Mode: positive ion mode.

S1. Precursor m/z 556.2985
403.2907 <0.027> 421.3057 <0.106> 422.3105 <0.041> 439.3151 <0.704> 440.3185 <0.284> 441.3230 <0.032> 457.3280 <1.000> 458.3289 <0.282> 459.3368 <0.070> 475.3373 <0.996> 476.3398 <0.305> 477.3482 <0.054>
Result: C27H48NaO8S+; most likely C27H48O8S as [M+Na]+. No structure assigned. What was isolated is the M+1 isotope of that ion. Estimated probability 0.83. tR 267 s.

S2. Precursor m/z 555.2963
159.1193 <0.060>(C9H19S+) 175.1498 <0.040> 184.0599 <0.056> 219.0671 <0.071> 253.1840 <0.041> 257.1689 <0.049> 421.2842 <0.046> 437.1972 <0.063>(C21H34NaO6S+) 437.3026 <0.400>(C24H46NaO3S+) 438.3021 <0.256> 439.2343 <0.042>(C20H39O8S+) 439.3163 <0.537> 440.3136 <0.131> 455.2465 <0.120> 455.3138 <0.638> 456.3142 <0.218> 457.3248 <1.000>(C27H46NaO4+ (H2O4S lost)) 458.2336 <0.048> 458.3265 <0.247> 459.3346 <0.060>(C25H47O7+ (C2HNaOS lost)) 473.3215 <0.791>(C27H46NaO5+ (H2O3S lost)) 474.3297 <0.301> 475.3400 <0.935>(C27H48NaO5+ (SO3 lost)) 476.3432 <0.260> 477.3500 <0.076> 520.2276 <0.039> 523.1453 <0.041> 538.2761 <0.058>
Result: C27H48NaO8S+; most likely C27H48O8S as [M+Na]+. No structure assigned. Class: Steroids and steroid derivatives. Estimated probability 0.71. tR 287 s.

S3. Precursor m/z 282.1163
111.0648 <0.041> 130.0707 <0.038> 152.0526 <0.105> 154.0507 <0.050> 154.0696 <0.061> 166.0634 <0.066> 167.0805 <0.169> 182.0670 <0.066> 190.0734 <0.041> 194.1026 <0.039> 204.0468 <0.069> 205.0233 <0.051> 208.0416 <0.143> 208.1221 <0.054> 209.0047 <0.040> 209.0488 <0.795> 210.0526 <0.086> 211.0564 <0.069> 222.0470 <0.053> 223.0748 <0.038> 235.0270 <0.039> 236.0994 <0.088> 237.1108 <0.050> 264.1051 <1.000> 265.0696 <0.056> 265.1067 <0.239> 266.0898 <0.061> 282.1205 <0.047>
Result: Neutral losses: H2O to 264.1051. Candidate ion formulas, none certain: C14H20NO3S+ 0.11. tR 213 s.

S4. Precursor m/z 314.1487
116.0715 <0.042>(C5H10NO2+) 149.0239 <0.042>(C8H5O3+) 157.1298 <0.048> 160.0239 <0.038> 183.0489 <0.040> 194.0331 <0.038> 197.1098 <0.066> 211.0155 <0.039> 212.0811 <0.072>(C12H10N3O+) 212.0991 <0.069> 225.0931 <0.057> 226.0994 <0.054> 227.1169 <0.165>(C14H15N2O+ (C3H5NO2 lost)) 228.0903 <0.067> 236.0969 <0.042> 251.0858 <0.073> 252.1216 <0.047> 253.1341 <0.046>(C16H17N2O+ (CH3NO2 lost)) 255.1133 <1.000>(C15H15N2O2+ (C2H5NO lost)) 256.1155 <0.276> 257.1168 <0.053> 267.1075 <0.271> 280.0824 <0.060> 295.1155 <0.062> 297.0907 <0.089> 297.1240 <0.103>(C17H17N2O3+ (NH3 lost)) 298.1255 <0.056> 314.1519 <0.212>(C17H20N3O3+ precursor)
Result: Ion formula probably C17H20N3O3+. Estimated probability 0.80. tR 169 s.

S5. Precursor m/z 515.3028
95.0820 <0.162> 109.1007 <0.217>(C8H13+) 133.0995 <0.201> 135.1180 <0.232>(C10H15+) 145.1003 <0.360>(C11H13+) 147.1177 <0.188>(C11H15+) 159.1177 <0.733>(C12H15+) 161.1307 <0.265> 173.1318 <0.301>(C13H17+) 175.1483 <0.195>(C13H19+) 177.1270 <0.189>(C12H17O+) 187.1481 <0.317>(C14H19+) 199.1491 <0.209>(C15H19+) 201.1640 <0.271>(C15H21+) 203.1828 <0.169>(C12H27S+) 213.1654 <0.199> 215.1774 <0.353> 253.1927 <0.207> 255.2112 <0.216>(C19H27+) 283.2418 <0.155>(C21H31+) 363.3053 <0.288>(C24H43S+) 381.3117 <1.000> 382.3130 <0.262> 397.3055 <0.276> 399.3247 <0.662> 400.3270 <0.262> 417.3329 <0.377>(C27H45O3+ (H2O4S lost)) 433.3310 <0.193>(C27H45O4+ (H2O3S lost))
Result: The ion is C27H47O7S+. Estimated probability 1.00. tR 298 s.

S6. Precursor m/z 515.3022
107.0865 <0.106>(C8H11+) 109.1009 <0.179>(C8H13+) 133.1019 <0.109>(C10H13+) 135.1174 <0.131>(C10H15+) 145.1029 <0.161> 147.1165 <0.177>(C11H15+) 149.1318 <0.116>(C11H17+) 159.1173 <0.398>(C12H15+) 161.1316 <0.204>(C12H17+) 173.1331 <0.200>(C13H17+) 175.1499 <0.117>(C10H23S+) 187.1473 <0.090>(C14H19+) 199.1468 <0.103>(C15H19+) 201.1628 <0.130>(C15H21+) 213.1629 <0.135>(C16H21+) 241.1944 <0.126>(C18H25+) 253.1933 <0.195>(C19H25+) 255.2093 <0.182>(C19H27+) 271.2011 <0.107> 281.2267 <0.092>(C21H29+) 363.3007 <0.212> 381.3124 <1.000> 382.3129 <0.278> 399.3225 <0.691> 400.3274 <0.205> 417.3350 <0.214>(C27H45O3+ (H2O4S lost)) 461.2709 <0.179>(C27H41O4S+ (3 H2O lost)) 462.2668 <0.095>
Result: The ion is C27H47O7S+. Estimated probability 1.00. tR 261 s.

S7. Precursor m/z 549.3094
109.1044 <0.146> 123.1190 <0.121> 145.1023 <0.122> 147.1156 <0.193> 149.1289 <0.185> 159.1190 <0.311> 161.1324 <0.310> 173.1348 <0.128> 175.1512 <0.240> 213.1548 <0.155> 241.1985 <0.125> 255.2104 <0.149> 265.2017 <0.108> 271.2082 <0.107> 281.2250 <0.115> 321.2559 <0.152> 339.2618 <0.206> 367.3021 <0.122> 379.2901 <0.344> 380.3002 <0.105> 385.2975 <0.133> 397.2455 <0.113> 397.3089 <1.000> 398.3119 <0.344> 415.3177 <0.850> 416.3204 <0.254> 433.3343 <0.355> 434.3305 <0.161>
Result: Ion formula probably C27H49O9S+. tR 250 s.

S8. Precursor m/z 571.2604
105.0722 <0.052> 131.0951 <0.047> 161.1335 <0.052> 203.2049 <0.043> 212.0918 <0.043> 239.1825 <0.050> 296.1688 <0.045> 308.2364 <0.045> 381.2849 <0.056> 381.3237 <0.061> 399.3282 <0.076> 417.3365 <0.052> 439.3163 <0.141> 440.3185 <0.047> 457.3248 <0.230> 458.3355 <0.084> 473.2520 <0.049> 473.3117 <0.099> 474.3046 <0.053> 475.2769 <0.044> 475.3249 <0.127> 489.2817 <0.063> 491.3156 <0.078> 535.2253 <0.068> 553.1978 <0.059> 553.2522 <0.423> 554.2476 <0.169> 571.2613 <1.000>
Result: Neutral losses: H2O to 553.2522. Small ions: 161.1335 C12H17+. tR 269 s.

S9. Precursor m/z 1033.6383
203.1807 <0.028> 243.2088 <0.022> 257.2200 <0.033> 365.3159 <0.070> 366.3237 <0.020> 383.3288 <0.252>(C27H43O+) 384.3366 <0.080> 401.3410 <0.639>(C27H45O2+) 402.3430 <0.218> 403.3458 <0.029> 463.2838 <0.169> 464.2897 <0.074> 465.2846 <0.023> 481.2967 <1.000> 482.2982 <0.343> 483.2889 <0.068> 484.3046 <0.023> 499.3081 <0.062>
Result: Ion formula probably C54H97O14S2+. Estimated probability 0.83. tR 290 s.

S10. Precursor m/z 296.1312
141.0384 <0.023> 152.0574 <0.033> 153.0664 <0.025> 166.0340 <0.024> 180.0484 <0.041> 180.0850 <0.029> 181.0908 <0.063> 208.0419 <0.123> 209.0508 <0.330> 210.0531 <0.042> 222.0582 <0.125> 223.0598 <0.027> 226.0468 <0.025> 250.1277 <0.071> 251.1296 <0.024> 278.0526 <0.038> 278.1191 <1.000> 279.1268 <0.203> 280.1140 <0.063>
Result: Candidate ion formulas, none certain: C15H22NO3S+ 0.84. The first would be C15H21NO3S as [M+H]+. Assuming C15H22NO3S+: fragments: 278.1191 C15H20NO2S+, 250.1277 C14H20NOS+, 222.0582 C11H12NO2S+, 208.0419 C10H10NO2S+, 181.0908 C7H17O3S+, 180.0484 C9H10NOS+. tR 231 s.

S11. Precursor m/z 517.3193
107.0853 <0.343>(C8H11+) 109.1017 <0.363>(C8H13+) 133.1019 <0.464>(C10H13+) 135.1168 <0.423>(C10H15+) 145.1034 <0.359>(C8H17S+) 147.1191 <0.331>(C8H19S+) 149.1321 <0.326>(C11H17+) 159.1153 <1.000> 161.1324 <0.516>(C12H17+) 163.1505 <0.275> 173.1342 <0.742> 175.1485 <0.520>(C13H19+) 185.1348 <0.525>(C11H21S+) 187.1498 <0.289>(C11H23S+) 199.0182 <0.409> 201.1626 <0.280>(C15H21+) 213.1627 <0.348>(C16H21+) 215.1824 <0.260>(C13H27S+) 241.1950 <0.498>(C18H25+) 255.2100 <0.471>(C19H27+) 271.2035 <0.306>(C19H27O+) 365.3160 <0.621> 381.3118 <0.334> 382.3207 <0.283> 383.3324 <0.687>(C24H47OS+) 399.3253 <0.495> 463.2901 <0.966>(C27H43O4S+ (3 H2O lost)) 464.2951 <0.399>
Result: C27H49O7S+; most likely C27H48O7S as [M+H]+. No structure assigned. Class: Steroids and steroid derivatives. Estimated probability 0.83. tR 301 s.
Structure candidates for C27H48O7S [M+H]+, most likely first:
0.13 CC(CCCC(C)C1CCC2C3C(O)CC4CC(O)CCC4(C)C3CC(O)C12C)COS(=O)(=O)O (in silico)
0.87 something else

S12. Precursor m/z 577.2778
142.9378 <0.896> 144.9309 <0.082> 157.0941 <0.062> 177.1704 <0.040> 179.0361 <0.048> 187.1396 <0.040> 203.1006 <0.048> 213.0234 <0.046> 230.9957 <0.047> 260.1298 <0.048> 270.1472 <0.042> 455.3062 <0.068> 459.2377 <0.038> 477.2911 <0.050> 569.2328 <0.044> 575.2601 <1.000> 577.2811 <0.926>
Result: The ion is C29H46NaO8S+. Another ion of the same compound would help confirm this. tR 276 s.

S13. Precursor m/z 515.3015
109.1015 <0.274>(C8H13+) 121.1011 <0.302>(C9H13+) 133.1032 <0.260>(C7H17S+) 135.1174 <0.344>(C10H15+) 145.1005 <0.295>(C11H13+) 147.1159 <0.453>(C11H15+) 149.1312 <0.350>(C11H17+) 157.1017 <0.268>(C12H13+) 159.1165 <0.713>(C12H15+) 161.1318 <0.523>(C12H17+) 173.1330 <0.330>(C13H17+) 175.1471 <0.276>(C13H19+) 185.1339 <0.297>(C14H17+) 187.1466 <0.291>(C14H19+) 201.1643 <0.479>(C15H21+) 213.1638 <0.375>(C16H21+) 215.1768 <0.273> 241.1971 <0.350> 253.1927 <0.298> 339.2675 <0.248>(C24H35O+) 379.2984 <0.472> 380.3015 <0.292> 381.3138 <1.000> 382.3166 <0.314> 397.3018 <0.382> 399.3222 <0.555> 417.3297 <0.252> 464.2830 <0.975>
Result: The ion is C27H47O7S+. Class: Steroids and steroid derivatives. Estimated probability 1.00. tR 280 s.

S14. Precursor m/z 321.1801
96.0834 <0.037> 107.0435 <0.044> 108.0813 <0.577>(C7H10N+) 109.0848 <0.115> 126.0934 <0.205> 134.0603 <0.074>(C8H8NO+) 134.0893 <0.056> 135.0478 <0.038> 136.0762 <0.653>(C8H10NO+) 137.0797 <0.113> 150.0920 <1.000>(C9H12NO+) 151.0963 <0.132> 160.0725 <0.051> 168.0544 <0.052> 168.1022 <0.625>(C9H14NO2+) 169.1062 <0.050> 178.0872 <0.588>(C10H12NO2+) 179.0638 <0.041> 179.0912 <0.049> 189.0098 <0.048> 196.0996 <0.334> 233.1588 <0.084> 234.1699 <0.051> 241.0942 <0.063> 242.0874 <0.051> 261.1564 <0.049> 275.1765 <0.097>(C16H23N2O2+ (CH2O2 lost)) 276.1780 <0.047>
Result: C17H25N2O4+; most likely C17H24N2O4 as [M+H]+. No structure assigned. Estimated probability 0.88. tR 229 s.

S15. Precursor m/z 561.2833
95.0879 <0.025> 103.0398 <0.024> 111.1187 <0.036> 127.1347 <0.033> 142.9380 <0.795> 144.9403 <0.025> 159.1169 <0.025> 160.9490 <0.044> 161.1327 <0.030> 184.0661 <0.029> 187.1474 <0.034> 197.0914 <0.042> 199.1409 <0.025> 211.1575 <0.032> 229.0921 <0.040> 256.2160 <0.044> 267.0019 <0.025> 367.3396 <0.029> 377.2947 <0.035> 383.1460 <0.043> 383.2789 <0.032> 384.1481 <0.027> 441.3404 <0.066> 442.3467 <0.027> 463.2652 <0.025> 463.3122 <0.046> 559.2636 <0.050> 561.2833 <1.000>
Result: Ion formula probably C29H46NaO7S+. Another ion of the same compound would help confirm this. tR 302 s.

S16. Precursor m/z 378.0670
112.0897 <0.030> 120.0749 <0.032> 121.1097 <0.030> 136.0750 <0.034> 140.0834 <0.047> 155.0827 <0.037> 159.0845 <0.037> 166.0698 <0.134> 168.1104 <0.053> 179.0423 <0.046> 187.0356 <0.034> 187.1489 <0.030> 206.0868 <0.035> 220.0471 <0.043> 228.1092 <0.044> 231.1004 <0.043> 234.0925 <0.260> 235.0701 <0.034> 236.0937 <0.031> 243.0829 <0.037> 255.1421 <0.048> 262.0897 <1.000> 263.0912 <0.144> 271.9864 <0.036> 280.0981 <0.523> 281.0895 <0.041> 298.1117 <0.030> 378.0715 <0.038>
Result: No confident match or formula. tR 180 s.

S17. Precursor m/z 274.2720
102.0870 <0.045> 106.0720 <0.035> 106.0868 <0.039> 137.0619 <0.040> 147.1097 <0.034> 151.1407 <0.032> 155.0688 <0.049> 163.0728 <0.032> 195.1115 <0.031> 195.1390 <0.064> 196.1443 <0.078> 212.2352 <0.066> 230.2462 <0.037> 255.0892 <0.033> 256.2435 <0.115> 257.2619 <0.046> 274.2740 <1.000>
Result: The ion is C16H36NO2+. A better scan would help confirm this. tR 288 s.

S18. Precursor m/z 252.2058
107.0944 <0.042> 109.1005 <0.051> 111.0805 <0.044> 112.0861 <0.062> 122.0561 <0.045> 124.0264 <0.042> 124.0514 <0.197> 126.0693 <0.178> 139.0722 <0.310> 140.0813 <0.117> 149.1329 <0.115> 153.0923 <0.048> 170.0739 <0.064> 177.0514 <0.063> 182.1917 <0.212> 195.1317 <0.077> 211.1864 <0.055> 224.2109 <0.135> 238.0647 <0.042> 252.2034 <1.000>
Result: Neutral losses: CO to 224.2109. Small ions: 149.1329 C11H17+. tR 289 s.

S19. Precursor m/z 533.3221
109.1021 <0.130>(C8H13+) 135.1171 <0.114>(C10H15+) 145.1017 <0.113>(C11H13+) 147.1166 <0.171>(C11H15+) 149.1319 <0.130>(C11H17+) 159.1179 <0.255>(C12H15+) 161.1325 <0.194>(C12H17+) 175.1485 <0.141>(C13H19+) 199.1477 <0.136>(C15H19+) 201.1647 <0.126>(C15H21+) 208.0637 <0.157>(C7H14NO4S+) 213.1644 <0.194>(C16H21+) 227.1800 <0.115>(C17H23+) 241.1944 <0.127>(C18H25+) 253.1934 <0.143>(C19H25+) 255.2095 <0.153>(C19H27+) 271.2042 <0.118>(C19H27O+) 337.2504 <0.201> 363.3049 <0.247> 381.3136 <1.000>(C22H41N2O3+) 382.3160 <0.302> 399.3238 <0.948>(C22H43N2O4+) 400.3274 <0.308> 417.3331 <0.207>(C22H45N2O5+) 461.2690 <0.286>(C22H41N2O6S+ (C4H8O lost)) 462.2667 <0.330>(C26H40NO4S+ (H9NO3 lost)) 463.2691 <0.116> 479.2799 <0.119>(C22H43N2O7S+ (C4H6 lost))
Result: [M+NH4]+ of C26H45NO7S; probably Taurocholic acid, CC(CCC(=O)NCCS(=O)(=O)O)C1CCC2C3C(O)CC4CC(O)CCC4(C)C3CC(O)C12C or a near isomer. A better scan would help confirm this. Estimated probability 0.78. tR 259 s.
Structure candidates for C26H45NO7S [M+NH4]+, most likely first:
0.20 CC(CCC(=O)NCCS(=O)(=O)O)C1CCC2C3(O)CCC4CC(O)CCC4(C)C3CC(O)C12C
0.14 CC(CCC(=O)NCCS(=O)(=O)O)C1CCC2(O)C3C(O)CC4CC(O)CCC4(C)C3CCC12C
0.05 CC(CCC(=O)NCCS(=O)(=O)O)C1CCC2C3C(O)CC4CC(O)CCC4(C)C3(O)CCC12C
0.05 Taurocholic acid, CC(CCC(=O)NCCS(=O)(=O)O)C1CCC2C3C(O)CC4CC(O)CCC4(C)C3CC(O)C12C
0.56 something else

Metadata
Source given for the study: animalia
MS platform: maXis
Preparation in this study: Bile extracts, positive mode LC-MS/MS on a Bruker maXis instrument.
Method: positive mode LC-MS/MS, maXis
Material: bile
Study: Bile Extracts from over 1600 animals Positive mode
